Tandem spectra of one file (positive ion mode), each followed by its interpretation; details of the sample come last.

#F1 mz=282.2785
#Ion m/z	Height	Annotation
97.101	1.000	C7H13+ (C11H23NO lost)
282.279	0.681	C18H36NO+ (precursor)
135.117	0.651	C10H15+ (C8H21NO lost)
114.091	0.583	C6H12NO+ (C12H24 lost)
95.085	0.552	C7H11+ (C11H25NO lost)
149.133	0.526	C11H17+ (C7H19NO lost)
121.101	0.523	C9H13+ (C9H23NO lost)
247.242	0.516	C18H31+ (H2O + NH3 lost)
111.117	0.498	C8H15+ (C10H21NO lost)
109.101	0.421	C8H13+ (C10H23NO lost)
Interpretation: A weak lead: FA 18:1 amide, C18H35NO, [M+H]+. Confidence 0.62. Eluted at 53.3 min.

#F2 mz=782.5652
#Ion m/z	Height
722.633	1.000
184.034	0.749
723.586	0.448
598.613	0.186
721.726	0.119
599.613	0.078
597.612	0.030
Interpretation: Ion formula probably C44H81NO8P+. Some main peaks are unassigned, so the spectrum may be mixed. Eluted at 52.1 min.

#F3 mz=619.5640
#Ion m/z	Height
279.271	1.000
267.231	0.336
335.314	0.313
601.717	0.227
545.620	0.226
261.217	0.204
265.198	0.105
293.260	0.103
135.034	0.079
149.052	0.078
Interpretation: The ion is C40H75O4+. A better scan would help confirm this. Some main peaks are unassigned, so the spectrum may be mixed. Eluted at 54.3 min.

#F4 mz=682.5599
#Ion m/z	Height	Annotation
264.269	1.000	C18H34N+
252.269	0.119	C17H34N+
282.280	0.113	C18H36NO+
265.273	0.057
504.516	0.048	C34H66NO+ (C6H10O6 lost)
520.510	0.042	C34H66NO2+ (C6H10O5 lost)
502.500	0.034
256.264	0.025
490.500	0.023
Interpretation: Likely the lipid HexCer 34:1;O2 (C40H77NO8, [M+H-H2O]+). Confidence 0.81. Eluted at 52.1 min.

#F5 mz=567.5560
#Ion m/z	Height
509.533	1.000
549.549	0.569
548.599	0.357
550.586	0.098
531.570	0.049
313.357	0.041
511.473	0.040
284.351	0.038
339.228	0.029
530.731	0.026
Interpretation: Likely inorganic or metal-containing ion. A better scan would help confirm this. Confidence 0.75. Eluted at 54.2 min.

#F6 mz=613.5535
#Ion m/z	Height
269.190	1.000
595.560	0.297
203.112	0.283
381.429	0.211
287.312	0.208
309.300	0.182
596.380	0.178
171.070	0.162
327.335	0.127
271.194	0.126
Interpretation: Ion formula probably C41H73O3+. A better scan would help confirm this. Eluted at 52.4 min.

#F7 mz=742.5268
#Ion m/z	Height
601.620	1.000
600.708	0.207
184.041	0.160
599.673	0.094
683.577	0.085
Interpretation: Ion formula probably C41H75NO8P+. The selected precursor is its M+2 isotope peak. Eluted at 53.5 min.

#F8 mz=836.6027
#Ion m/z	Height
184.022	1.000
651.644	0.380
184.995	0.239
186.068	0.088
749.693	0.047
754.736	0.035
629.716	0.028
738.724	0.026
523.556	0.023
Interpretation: Ion formula probably C48H85NO8P+. The selected precursor is its M+2 isotope peak. Eluted at 53.5 min.

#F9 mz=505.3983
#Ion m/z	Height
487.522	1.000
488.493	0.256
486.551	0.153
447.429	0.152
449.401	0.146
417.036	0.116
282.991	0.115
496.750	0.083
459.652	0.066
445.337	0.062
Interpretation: Likely siloxane background ion. A better scan would help confirm this. Confidence 0.93. Eluted at 51.8 min.

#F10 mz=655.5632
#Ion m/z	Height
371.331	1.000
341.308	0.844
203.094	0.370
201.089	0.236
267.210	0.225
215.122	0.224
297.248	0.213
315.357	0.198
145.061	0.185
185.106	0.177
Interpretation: The ion is C43H75O4+. A better scan would help confirm this. Eluted at 52.6 min.

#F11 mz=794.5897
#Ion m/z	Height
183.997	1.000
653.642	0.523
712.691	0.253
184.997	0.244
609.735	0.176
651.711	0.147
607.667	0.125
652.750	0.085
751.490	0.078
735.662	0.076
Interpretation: Ion formula probably C42H85NO10P+. A better scan would help confirm this. Some main peaks are unassigned, so the spectrum may be mixed. Eluted at 53.4 min.

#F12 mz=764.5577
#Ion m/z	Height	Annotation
183.964	1.000	C2H3NO7P+
623.537	0.626
524.351	0.114	C29H51NO5P+
579.573	0.062	C38H75O3+ (C6H4NO4P lost)
706.652	0.031
480.401	0.031
666.504	0.030
705.541	0.020
Interpretation: Ion formula probably C44H79NO7P+. Another ion of the same compound would help confirm this. Confidence 0.59. Eluted at 51.9 min.

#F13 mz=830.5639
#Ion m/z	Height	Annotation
146.982	1.000	C2H5NaO4P+
647.502	0.365
625.519	0.139
184.074	0.063
95.085	0.050	C7H11+
515.254	0.047	C27H41NaO6P+
339.290	0.041	C21H39O3+
109.101	0.035
91.054	0.034
119.086	0.032
Interpretation: C46H82NNaO8P+; most likely C46H82NO8P as [M+Na]+. No structure assigned. Class: Glycerophospholipids. Confidence 0.74. Eluted at 53.0 min.

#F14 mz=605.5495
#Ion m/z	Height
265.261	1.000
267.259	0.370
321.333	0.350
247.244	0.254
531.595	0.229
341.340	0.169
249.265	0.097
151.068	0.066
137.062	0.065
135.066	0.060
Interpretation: Ion formula probably C39H73O4+. Some main peaks are unassigned, so the spectrum may be mixed. Eluted at 53.5 min.

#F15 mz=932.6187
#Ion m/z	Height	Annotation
286.960	1.000
914.799	0.495
655.709	0.323
915.715	0.284
770.640	0.188	C45H89NO6P+ (C4H2O7 lost)
874.841	0.173
746.672	0.164
690.678	0.164	C45H88NO3+
872.189	0.143
649.432	0.136	C37H61O9+
Interpretation: A weak lead: PI 40:4, C49H87O13P, [M+NH4]+. A better scan would help confirm this. Confidence 0.69. Eluted at 52.6 min.

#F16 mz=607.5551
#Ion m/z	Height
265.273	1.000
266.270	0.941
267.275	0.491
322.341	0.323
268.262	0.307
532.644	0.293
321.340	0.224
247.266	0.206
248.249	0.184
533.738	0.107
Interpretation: Ion formula probably C39H73O4+. The selected precursor is its M+2 isotope peak. Eluted at 52.7 min.

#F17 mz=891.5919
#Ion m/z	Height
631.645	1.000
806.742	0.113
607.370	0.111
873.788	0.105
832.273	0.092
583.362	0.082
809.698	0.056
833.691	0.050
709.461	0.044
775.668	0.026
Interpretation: Ion formula probably C47H88O13P+. A better scan would help confirm this. Some main peaks are unassigned, so the spectrum may be mixed. Eluted at 53.5 min.

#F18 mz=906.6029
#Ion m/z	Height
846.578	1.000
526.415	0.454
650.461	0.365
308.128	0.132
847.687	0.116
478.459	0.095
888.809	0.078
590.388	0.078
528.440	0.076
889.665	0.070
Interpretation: Ion formula probably C47H89NO13P+. A better scan would help confirm this. Eluted at 52.6 min.

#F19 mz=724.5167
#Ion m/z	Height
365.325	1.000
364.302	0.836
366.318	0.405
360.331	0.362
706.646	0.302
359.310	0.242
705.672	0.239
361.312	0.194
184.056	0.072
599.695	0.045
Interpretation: Ion formula probably C41H73NO7P+. The selected precursor is its M+2 isotope peak. Eluted at 53.1 min.

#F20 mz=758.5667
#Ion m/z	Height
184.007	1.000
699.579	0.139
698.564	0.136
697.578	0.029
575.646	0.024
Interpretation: Ion formula probably C42H81NO8P+. Confidence 0.85. Eluted at 51.9 min.

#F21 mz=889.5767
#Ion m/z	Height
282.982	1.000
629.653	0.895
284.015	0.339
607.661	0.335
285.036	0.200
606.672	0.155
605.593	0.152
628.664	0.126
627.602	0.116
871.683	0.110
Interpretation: Ion formula probably C47H86O13P+. Another ion of the same compound would help confirm this. Eluted at 52.7 min.

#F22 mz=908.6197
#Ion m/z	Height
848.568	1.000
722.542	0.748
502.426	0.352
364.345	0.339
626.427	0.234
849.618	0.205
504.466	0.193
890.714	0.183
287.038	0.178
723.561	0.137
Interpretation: Ion formula probably C47H91NO13P+. A better scan would help confirm this. Eluted at 53.4 min.

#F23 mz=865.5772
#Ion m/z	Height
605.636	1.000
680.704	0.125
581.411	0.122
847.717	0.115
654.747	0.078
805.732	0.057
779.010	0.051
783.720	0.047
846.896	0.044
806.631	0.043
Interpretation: Ion formula probably C45H86O13P+. Another ion of the same compound would help confirm this. Some main peaks are unassigned, so the spectrum may be mixed. Eluted at 52.7 min.

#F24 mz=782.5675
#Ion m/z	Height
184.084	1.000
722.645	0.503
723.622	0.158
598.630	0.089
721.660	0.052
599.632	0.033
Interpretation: Ion formula probably C44H81NO8P+. Eluted at 53.1 min.

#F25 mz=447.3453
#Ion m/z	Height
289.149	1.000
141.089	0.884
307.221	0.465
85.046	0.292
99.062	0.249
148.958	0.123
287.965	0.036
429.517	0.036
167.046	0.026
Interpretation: Ion formula probably C28H47O4+. A better scan would help confirm this. Some main peaks are unassigned, so the spectrum may be mixed. Eluted at 53.4 min.

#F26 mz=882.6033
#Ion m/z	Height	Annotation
822.565	1.000
504.444	0.225	C32H58NO3+
476.366	0.219
795.551	0.181
626.393	0.167
823.694	0.161
627.600	0.152
864.664	0.152
628.404	0.144
478.344	0.115	C28H49NO3P+
Interpretation: Ion formula probably C45H89NO13P+. Another ion of the same compound would help confirm this. Confidence 0.62. Eluted at 52.5 min.

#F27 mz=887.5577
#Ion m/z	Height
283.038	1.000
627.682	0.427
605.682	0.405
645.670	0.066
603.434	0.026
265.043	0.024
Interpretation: C45H85NaO13P+; most likely C45H85O13P as [M+Na]+. No structure assigned. A better scan would help confirm this. Confidence 0.75. Eluted at 52.9 min.

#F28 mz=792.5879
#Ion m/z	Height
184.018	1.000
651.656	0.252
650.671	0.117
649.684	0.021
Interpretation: Ion formula probably C46H83NO7P+. Some main peaks are unassigned, so the spectrum may be mixed. Eluted at 53.0 min.

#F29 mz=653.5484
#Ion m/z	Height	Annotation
341.306	1.000	C21H41O3+
369.269	0.283
295.245	0.144
203.093	0.110
267.304	0.090	C19H39+
171.035	0.081
197.068	0.074
635.580	0.073
144.984	0.072
215.097	0.067
Interpretation: The ion is C43H73O4+. Class: Glycerolipids. A better scan would help confirm this. Confidence 0.96. Eluted at 51.9 min.

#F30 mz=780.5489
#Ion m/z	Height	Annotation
597.486	1.000
146.982	0.684	C2H5NaO4P+
721.478	0.633	C39H71NaO8P+ (C3H9N lost)
780.552	0.392	C42H80NNaO8P+ (precursor)
575.504	0.356	C37H67O4+
184.074	0.223
598.490	0.129
722.484	0.088
576.508	0.045
467.254	0.028
Interpretation: A weak lead: PC 34:2, C42H80NO8P, [M+Na]+. Confidence 0.60. Eluted at 52.2 min.

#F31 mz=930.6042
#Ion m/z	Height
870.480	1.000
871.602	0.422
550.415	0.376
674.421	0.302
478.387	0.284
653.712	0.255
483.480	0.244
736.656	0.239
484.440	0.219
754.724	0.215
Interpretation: Ion formula probably C49H89NO13P+. Eluted at 51.9 min.

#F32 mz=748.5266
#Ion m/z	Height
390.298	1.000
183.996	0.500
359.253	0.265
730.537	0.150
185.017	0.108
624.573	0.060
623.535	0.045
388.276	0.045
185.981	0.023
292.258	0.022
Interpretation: Ion formula probably C43H75NO7P+. Eluted at 53.4 min.

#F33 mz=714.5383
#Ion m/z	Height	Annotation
655.468	1.000	C35H69NaO7P+ (C3H9N lost)
146.982	0.880	C2H5NaO4P+
509.493	0.834	C33H65O3+
531.475	0.232	C33H64NaO3+ (C5H14NO4P lost)
184.073	0.128
714.541	0.077	C38H78NNaO7P+ (precursor)
211.206	0.047	C14H27O+
Interpretation: Likely the lipid PC O-30:0 (C38H78NO7P, [M+Na]+). Confidence 0.89. Eluted at 53.7 min.

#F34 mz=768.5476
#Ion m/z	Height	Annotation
146.982	1.000	C2H5NaO4P+
184.073	0.645
563.504	0.227
585.486	0.113
95.085	0.074	C7H11+
109.101	0.050	C8H13+
125.000	0.046
564.508	0.040
185.077	0.035
453.238	0.032
Interpretation: C41H80NNaO8P+; most likely C41H80NO8P as [M+Na]+. No structure assigned. Confidence 0.71. Eluted at 53.6 min.

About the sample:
Sample origin: Homo sapiens
MS platform: LTQ Orbitrap Velos
Run details: material: Calu-3 2B4 cells; treatment: MERS-CoV delta4b mutant infection; time: 12 hours; method: lipidomics, positive mode
Study: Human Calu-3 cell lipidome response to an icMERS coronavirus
